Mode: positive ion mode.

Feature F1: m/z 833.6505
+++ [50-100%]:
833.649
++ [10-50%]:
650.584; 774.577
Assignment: Lipid SM 42:3;O2 (C47H91N2O6P, [M+Na]+); chains and positions are not fixed. (p = 1.00). It comes off at 437 s.
Assigned peaks: 833.649: precursor | 774.577: C44H82NNaO6P+ (C3H9N lost)

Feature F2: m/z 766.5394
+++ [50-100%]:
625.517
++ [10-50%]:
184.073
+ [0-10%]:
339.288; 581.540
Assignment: Composition C43H77NO8P+; not identified further. It comes off at 385 s.

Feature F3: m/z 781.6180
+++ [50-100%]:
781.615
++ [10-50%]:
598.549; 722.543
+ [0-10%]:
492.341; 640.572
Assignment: Likely formula C43H87N2O6P ([M+Na]+, ion C43H87N2NaO6P+). Likely class: Sphingolipids. (p = 0.96). It comes off at 431 s.
Assigned peaks: 781.615: precursor | 722.543: C40H78NNaO6P+ (C3H9N lost)

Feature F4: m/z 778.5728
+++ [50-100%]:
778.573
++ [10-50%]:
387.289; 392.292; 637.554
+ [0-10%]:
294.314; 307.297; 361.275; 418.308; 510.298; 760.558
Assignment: A weak lead: PE O-40:6, C45H80NO7P, [M+H]+. (p = 0.55). It comes off at 438 s.
Assigned peaks: 778.573: precursor | 510.298: C27H45NO6P+ | 392.292: C20H43NO4P+ | 387.289: C25H39O3+ | 361.275: C23H37O3+

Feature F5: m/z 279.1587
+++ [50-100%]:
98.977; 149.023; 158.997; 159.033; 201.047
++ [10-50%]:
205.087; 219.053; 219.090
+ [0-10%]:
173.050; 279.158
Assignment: Reads as calcium adduct ion (CaC10H27N2O4+). (p = 0.73). It comes off at 444 s.

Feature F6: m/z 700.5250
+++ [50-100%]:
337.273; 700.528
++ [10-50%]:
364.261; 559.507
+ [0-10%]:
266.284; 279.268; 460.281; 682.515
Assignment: A weak lead: PE O-34:3, C39H74NO7P, [M+H]+. (p = 0.58). It comes off at 403 s.
Assigned peaks: 700.528: precursor | 559.507: C37H67O3+ | 460.281: C23H43NO6P+ | 364.261: C18H39NO4P+ | 337.273: C21H37O3+ | 279.268: C19H35O+

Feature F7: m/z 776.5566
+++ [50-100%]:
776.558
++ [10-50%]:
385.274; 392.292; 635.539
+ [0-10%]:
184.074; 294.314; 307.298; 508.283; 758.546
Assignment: A weak lead: PE O-40:7, C45H78NO7P, [M+H]+. (p = 0.51). It comes off at 429 s.
Assigned peaks: 776.558: precursor | 635.539: C43H71O3+ | 508.283: C27H43NO6P+ | 392.292: C20H43NO4P+

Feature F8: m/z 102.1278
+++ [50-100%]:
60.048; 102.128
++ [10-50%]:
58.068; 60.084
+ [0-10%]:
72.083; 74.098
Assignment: Ion formula probably C6H16N+. It comes off at 443 s.

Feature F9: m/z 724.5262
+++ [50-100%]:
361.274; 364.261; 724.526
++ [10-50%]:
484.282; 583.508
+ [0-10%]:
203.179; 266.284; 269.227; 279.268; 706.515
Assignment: A weak lead: PE O-36:5, C41H74NO7P, [M+H]+. (p = 0.59). It comes off at 397 s.
Assigned peaks: 724.526: precursor | 706.515: C41H73NO6P+ (H2O lost) | 583.508: C39H67O3+ | 484.282: C25H43NO6P+ | 361.274: C23H37O3+ | 279.268: C19H35O+ | 269.227: C20H29+ | 266.284: C18H36N+ | 203.179: C15H23+

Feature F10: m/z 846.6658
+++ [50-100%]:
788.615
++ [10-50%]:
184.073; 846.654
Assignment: Ion formula probably C46H93N3O8P+. Another ion of the same compound would help confirm this. (p = 0.54). It comes off at 440 s.
Assigned peaks: 788.615: C44H87NO8P+ (C2H6N2 lost) | 184.073: C5H15NO4P+

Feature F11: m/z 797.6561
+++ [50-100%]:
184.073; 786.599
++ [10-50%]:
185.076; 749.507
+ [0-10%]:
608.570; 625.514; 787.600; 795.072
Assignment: Composition C46H90N2O6P+; not identified further. It comes off at 414 s.

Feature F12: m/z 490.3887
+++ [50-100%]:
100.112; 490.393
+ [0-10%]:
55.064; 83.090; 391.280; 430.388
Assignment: Likely formula C30H51NO4 ([M+H]+, ion C30H52NO4+). (p = 0.87). It comes off at 395 s.
Assigned peaks: 490.393: precursor | 100.112: C6H14N+

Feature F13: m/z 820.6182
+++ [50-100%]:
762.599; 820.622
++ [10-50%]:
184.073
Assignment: Ion formula probably C48H87NO7P+. A better scan would help confirm this. It comes off at 429 s.

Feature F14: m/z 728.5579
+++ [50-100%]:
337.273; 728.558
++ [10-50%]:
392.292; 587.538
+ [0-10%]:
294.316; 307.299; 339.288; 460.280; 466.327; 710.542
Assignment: A weak lead: PE O-36:3, C41H78NO7P, [M+H]+. (p = 0.52). It comes off at 438 s.
Assigned peaks: 728.558: precursor | 587.538: C39H71O3+ | 460.280: C23H43NO6P+ | 392.292: C20H43NO4P+ | 337.273: C21H37O3+ | 307.299: C21H39O+

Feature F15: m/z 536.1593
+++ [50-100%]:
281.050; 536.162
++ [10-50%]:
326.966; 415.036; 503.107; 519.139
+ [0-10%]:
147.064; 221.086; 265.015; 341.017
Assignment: Reads as siloxane background ion. (p = 0.95). It comes off at 410 s.

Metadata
Organism: Homo sapiens
Material: plasma
Clinical group: scleroderma, high risk, borderline pulmonary pressures
Method: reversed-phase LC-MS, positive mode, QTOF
Treatment: rest
Data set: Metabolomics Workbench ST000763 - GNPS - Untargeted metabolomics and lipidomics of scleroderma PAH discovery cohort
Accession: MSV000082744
